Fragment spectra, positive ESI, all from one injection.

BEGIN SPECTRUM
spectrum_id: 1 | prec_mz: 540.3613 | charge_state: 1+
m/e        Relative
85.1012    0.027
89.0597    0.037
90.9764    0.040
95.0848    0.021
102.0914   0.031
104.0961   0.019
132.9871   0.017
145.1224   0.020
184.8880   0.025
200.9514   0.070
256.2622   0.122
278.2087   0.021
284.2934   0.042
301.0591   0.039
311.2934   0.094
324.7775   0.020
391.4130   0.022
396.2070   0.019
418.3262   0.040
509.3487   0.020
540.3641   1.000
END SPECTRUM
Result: Small ions: 89.0597 C4H9O2+, 85.1012 C6H13+. tR 12.0 min.

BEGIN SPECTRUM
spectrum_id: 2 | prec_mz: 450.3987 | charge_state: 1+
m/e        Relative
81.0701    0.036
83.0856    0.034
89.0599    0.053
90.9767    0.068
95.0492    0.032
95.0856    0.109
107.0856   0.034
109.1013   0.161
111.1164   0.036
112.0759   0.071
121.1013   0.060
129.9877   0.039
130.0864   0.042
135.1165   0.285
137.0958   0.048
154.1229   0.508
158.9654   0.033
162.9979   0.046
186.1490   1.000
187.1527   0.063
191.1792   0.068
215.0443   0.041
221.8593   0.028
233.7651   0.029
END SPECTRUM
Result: Small ions: 135.1165 C10H15+, 109.1013 C8H13+, 95.0856 C7H11+. tR 12.1 min.

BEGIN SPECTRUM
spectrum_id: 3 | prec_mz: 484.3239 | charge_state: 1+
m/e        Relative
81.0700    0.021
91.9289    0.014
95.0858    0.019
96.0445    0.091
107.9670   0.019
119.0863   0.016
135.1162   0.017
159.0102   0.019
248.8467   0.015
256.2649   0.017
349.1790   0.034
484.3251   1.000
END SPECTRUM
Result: Small ions: 119.0863 C9H11+, 95.0858 C7H11+, 81.0700 C6H9+. tR 12.1 min.

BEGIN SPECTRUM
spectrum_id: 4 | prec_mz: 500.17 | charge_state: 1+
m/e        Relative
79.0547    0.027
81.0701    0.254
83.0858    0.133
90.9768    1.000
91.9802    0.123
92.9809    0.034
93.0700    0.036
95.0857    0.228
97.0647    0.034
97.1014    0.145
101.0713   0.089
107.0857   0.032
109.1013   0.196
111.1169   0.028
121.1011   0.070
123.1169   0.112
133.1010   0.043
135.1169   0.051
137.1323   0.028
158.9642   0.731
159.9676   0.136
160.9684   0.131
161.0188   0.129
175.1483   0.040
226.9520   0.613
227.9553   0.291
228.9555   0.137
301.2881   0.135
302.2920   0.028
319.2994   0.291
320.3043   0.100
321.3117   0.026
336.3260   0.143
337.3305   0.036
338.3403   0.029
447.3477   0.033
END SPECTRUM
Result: Small ions: 109.1013 C8H13+, 95.0857 C7H11+, 81.0701 C6H9+. tR 12.3 min.

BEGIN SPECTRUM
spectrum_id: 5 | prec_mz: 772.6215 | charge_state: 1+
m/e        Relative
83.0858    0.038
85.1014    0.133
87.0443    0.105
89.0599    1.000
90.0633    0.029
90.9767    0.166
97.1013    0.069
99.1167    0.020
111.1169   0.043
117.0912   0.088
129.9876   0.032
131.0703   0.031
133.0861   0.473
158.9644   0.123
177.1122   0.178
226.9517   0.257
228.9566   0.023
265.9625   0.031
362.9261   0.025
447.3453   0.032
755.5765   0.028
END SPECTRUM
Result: Small ions: 89.0599 C4H9O2+, 87.0443 C4H7O2+, 85.1014 C6H13+. tR 12.5 min.

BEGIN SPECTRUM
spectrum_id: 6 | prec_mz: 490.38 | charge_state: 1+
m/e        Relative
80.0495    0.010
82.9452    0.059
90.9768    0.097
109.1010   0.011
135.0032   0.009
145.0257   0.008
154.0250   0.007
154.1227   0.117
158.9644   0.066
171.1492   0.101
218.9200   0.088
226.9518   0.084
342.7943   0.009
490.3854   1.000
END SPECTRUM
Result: Small ions: 109.1010 C8H13+, 80.0495 C5H6N+. tR 12.5 min.

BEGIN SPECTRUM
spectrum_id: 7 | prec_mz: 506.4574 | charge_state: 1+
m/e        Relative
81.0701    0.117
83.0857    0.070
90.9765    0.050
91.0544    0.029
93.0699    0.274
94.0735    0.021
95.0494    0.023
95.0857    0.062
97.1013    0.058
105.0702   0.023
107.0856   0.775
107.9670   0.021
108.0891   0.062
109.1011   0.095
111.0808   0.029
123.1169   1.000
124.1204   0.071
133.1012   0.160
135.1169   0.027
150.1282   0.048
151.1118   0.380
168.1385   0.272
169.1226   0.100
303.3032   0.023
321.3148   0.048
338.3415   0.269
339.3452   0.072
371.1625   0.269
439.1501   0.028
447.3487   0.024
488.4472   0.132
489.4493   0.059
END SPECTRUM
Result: Small ions: 123.1169 C9H15+, 107.0856 C8H11+, 93.0699 C7H9+. tR 12.5 min.

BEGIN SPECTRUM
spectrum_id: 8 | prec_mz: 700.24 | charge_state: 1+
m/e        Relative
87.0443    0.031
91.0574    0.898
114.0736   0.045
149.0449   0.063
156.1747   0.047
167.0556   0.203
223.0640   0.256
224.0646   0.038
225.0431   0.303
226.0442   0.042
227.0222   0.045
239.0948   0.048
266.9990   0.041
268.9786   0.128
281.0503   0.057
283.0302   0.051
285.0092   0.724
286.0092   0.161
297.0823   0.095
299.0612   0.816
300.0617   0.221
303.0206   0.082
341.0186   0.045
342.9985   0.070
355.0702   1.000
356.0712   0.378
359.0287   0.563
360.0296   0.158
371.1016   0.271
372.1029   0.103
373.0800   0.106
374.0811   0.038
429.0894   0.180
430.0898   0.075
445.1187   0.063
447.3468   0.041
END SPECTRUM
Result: Reads as siloxane background ion. tR 12.6 min.

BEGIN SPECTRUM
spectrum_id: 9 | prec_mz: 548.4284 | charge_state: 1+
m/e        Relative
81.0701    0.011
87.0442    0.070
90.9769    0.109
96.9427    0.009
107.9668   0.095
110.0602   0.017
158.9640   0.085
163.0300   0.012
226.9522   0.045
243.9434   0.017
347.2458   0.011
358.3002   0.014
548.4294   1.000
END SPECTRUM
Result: Small ions: 87.0442 C4H7O2+, 81.0701 C6H9+. tR 12.6 min.

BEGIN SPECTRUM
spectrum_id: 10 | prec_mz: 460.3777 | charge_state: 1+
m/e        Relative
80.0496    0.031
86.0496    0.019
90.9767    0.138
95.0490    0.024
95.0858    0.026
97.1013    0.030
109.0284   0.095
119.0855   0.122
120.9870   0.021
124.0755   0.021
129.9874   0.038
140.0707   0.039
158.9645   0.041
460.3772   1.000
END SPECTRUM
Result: Small ions: 119.0855 C9H11+, 97.1013 C7H13+, 80.0496 C5H6N+. tR 12.6 min.

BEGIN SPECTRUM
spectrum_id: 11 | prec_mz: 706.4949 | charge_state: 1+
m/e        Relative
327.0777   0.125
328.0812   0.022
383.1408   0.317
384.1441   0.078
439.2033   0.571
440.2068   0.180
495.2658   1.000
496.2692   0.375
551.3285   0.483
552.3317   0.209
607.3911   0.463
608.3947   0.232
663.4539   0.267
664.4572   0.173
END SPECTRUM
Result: No annotation. tR 12.7 min.

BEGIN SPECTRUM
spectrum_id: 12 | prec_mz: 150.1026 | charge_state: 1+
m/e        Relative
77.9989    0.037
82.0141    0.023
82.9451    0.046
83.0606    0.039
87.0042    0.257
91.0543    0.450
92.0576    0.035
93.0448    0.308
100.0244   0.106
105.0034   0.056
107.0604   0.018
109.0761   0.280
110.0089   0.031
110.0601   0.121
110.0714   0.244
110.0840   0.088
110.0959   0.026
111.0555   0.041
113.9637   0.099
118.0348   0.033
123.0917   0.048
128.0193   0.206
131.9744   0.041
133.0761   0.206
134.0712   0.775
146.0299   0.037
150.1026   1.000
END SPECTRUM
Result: Small ions: 123.0917 C7H11N2+, 109.0761 C6H9N2+, 91.0543 C7H7+. tR 13.1 min.

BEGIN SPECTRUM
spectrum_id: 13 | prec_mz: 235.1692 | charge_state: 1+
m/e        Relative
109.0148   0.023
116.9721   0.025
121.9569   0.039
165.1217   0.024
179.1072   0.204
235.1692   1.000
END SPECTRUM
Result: No annotation. tR 15.0 min.

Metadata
Source given for the study: environmental samples
Acquired on: Q Exactive
Preparation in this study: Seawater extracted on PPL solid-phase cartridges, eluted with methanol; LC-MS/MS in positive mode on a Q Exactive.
Method: positive mode
Extract: PPL solid-phase extraction
Material: seawater dissolved organic matter
Data set: Marine DOM Hawaii K-Bay Survey
